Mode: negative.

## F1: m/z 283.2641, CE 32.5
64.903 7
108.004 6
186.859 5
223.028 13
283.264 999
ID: Tentative composition C18H35O2-. Possibly formed in the source. Observed at 3.5 min.

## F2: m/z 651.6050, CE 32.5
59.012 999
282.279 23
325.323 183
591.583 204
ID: Composition C40H79N2O4-; not identified further. Much of the strong signal is not assigned to this ion. Observed at 3.5 min.

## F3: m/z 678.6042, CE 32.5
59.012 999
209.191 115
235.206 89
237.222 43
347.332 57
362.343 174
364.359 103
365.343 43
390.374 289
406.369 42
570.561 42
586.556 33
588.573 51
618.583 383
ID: Composition C42H80NO5-; not identified further. Observed at 3.5 min.

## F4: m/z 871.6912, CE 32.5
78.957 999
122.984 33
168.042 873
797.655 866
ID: Likely formula C47H93N2O6P ([M+CH3COO]-, ion C49H96N2O8P-). Observed at 3.5 min.

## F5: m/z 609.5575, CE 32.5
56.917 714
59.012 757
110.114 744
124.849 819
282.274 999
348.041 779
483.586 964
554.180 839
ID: Tentative composition C37H73N2O4-. This scan alone may not settle the call. Much of the strong signal is not assigned to this ion. Observed at 3.5 min.

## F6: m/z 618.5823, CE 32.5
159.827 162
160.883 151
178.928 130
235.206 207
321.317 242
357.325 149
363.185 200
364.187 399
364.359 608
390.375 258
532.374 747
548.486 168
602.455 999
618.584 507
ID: Tentative composition C40H76NO3-. This ion alone may not settle the call. Much of the strong signal is not assigned to this ion. Observed at 3.5 min.

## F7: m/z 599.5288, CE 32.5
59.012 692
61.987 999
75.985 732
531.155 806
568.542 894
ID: Likely inorganic or metal-containing ion. Observed at 3.5 min.

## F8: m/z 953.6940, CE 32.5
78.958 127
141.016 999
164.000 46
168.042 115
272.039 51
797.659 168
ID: Tentative composition C51H99N2NaO10P-. This ion alone may not settle the call. Observed at 3.5 min.

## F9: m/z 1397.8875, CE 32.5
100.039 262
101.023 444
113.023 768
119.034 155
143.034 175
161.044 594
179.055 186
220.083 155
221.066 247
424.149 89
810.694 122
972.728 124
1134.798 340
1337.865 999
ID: Likely formula C68H126N2O23 ([M+CH3COO]-, ion C70H129N2O25-). Observed at 3.5 min.
Annotated peaks: 119.034 = C4H7O4-; 143.034 = C6H7O4-; 161.044 = C6H9O5-; 179.055 = C6H11O6-; 221.066 = C8H13O7-; 1134.798 = C61H114O18-•; 1337.865 = C68H125N2O23- loss of C2H4O2

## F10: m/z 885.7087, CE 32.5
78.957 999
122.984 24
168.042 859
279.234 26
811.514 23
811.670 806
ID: Composition C50H98N2O8P-; not identified further. Observed at 3.5 min.

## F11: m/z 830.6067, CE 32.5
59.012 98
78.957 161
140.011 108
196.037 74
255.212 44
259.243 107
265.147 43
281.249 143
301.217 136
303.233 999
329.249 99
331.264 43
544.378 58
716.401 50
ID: A weak lead: PE O-44:7, C49H86NO7P, [M-H]-. Observed at 3.5 min.
Annotated peaks: 140.011 = C2H7NO4P-; 196.037 = C5H11NO5P-; 255.212 = C19H27-; 259.243 = C19H31-; 281.249 = C18H33O2-; 301.217 = C20H29O2-; 303.233 = C20H31O2-; 329.249 = C22H33O2-; 331.264 = C22H35O2-

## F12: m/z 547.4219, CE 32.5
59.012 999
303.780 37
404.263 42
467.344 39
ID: Tentative composition C30H59O8-. Much of the strong signal is not assigned to this ion. Observed at 3.5 min.

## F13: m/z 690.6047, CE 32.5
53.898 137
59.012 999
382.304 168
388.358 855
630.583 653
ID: Composition C43H80NO5-; not identified further. This ion alone may not settle the call. Observed at 3.5 min.

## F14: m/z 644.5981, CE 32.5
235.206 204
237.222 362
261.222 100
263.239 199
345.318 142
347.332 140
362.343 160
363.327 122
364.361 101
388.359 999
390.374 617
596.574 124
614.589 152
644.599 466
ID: A weak lead: Cer 42:3;O2, C42H79NO3, [M-H]-. Observed at 3.5 min.
Annotated peaks: 235.206 = C16H27O-; 237.222 = C16H29O-; 261.222 = C18H29O-; 347.332 = C24H43O-; 363.327 = C24H43O2-; 388.359 = C26H46NO-; 644.599 = precursor

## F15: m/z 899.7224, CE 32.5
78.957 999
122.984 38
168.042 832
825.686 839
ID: Composition C51H100N2O8P-; not identified further. Observed at 3.5 min.

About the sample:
Sample origin: Homo sapiens
Acquired on: Thermo Q Exactive Orbitrap
Run details: extract: methanol; method: reversed-phase C18, negative mode; material: whole blood; clinical group: MSUD after liver transplant; disease state: MSUD with transplant; sample source: Whole blood
Dataset: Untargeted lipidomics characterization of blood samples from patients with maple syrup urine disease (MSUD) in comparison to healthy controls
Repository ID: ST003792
